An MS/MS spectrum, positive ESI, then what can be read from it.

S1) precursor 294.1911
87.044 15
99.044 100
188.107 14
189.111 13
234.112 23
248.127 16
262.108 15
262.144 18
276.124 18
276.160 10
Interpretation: Small ions: 87.044 C4H7O2+. RT 4.8 min.

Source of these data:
Source given for the study: environmental samples
Mass spectrometer: Q Exactive
Preparation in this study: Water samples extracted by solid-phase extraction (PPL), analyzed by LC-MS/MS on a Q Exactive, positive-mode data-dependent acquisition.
Setting: coral reef, Moorea
Extract: solid-phase extraction (PPL)
Material: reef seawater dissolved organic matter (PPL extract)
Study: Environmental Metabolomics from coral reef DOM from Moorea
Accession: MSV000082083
